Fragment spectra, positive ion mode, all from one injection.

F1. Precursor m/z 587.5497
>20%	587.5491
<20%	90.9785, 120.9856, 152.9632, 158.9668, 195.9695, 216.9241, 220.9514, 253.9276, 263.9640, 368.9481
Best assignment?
Likely inorganic or metal-containing ion. Confidence 0.80. Eluted at 786 s.

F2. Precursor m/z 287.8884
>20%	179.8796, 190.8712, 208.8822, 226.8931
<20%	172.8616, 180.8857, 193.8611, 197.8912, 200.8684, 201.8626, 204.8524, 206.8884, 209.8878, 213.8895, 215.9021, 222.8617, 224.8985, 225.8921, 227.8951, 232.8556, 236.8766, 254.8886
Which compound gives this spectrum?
Likely inorganic or metal-containing ion. Confidence 0.80. Eluted at 801 s.

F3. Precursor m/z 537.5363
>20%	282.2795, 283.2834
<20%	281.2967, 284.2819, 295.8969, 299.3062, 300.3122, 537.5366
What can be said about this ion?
[M+H]+ of C34H68N2O2; a weak lead is N-[2-(hexadecanoylamino)ethyl]hexadecanamide, CCCCCCCCCCCCCCCC(=O)NCCNC(=O)CCCCCCCCCCCCCCC or something close to it. Likely class: Fatty Acyls. Confidence 0.68. Eluted at 717 s.
Chance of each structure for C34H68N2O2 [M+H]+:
  N-[2-(hexadecanoylamino)ethyl]hexadecanamide, CCCCCCCCCCCCCCCC(=O)NCCNC(=O)CCCCCCCCCCCCCCC: 0.68
  not listed: 0.32
Peak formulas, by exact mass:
  282.2795 = C18H36NO+
  299.3062 = C18H39N2O+
  537.5366 = C34H69N2O2+ (precursor)

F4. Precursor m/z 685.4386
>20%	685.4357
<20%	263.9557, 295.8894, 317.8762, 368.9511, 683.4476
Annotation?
Ion formula probably C42H63NaO4P+. This ion alone may not settle the call. Eluted at 704 s.

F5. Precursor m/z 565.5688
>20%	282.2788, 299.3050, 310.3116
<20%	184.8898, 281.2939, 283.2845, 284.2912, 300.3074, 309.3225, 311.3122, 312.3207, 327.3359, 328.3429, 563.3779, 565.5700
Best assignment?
Ion formula probably C36H73N2O2+. The call may need more than this one scan. Confidence 0.73. Eluted at 616 s.
Chance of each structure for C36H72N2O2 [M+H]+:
  N-[2-(hexadecanoylamino)ethyl]octadecanamide, CCCCCCCCCCCCCCCCCC(=O)NCCNC(=O)CCCCCCCCCCCCCCC: 0.10
  CCCCCCCCCCCCCCCC(=O)NCCN(CC)C(=O)CCCCCCCCCCCCCCC (in silico): 0.04
  not listed: 0.86
Peak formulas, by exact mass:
  281.2939 = C18H37N2+
  282.2788 = C18H36NO+
  299.3050 = C18H39N2O+
  327.3359 = C20H43N2O+
  565.5700 = C36H73N2O2+ (precursor)

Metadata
Instrument: maXis
Study design: Coffee products (ground, whole-bean and brewed) were profiled by untargeted LC-MS/MS as part of a food metabolomics class project. The design compares solid coffee extracts with brewed liquid coffee extracts across commercial products.
Run details: run type: blank; method: C18 reverse phase UHPLC, maXis Impact HD, ESI positive
Data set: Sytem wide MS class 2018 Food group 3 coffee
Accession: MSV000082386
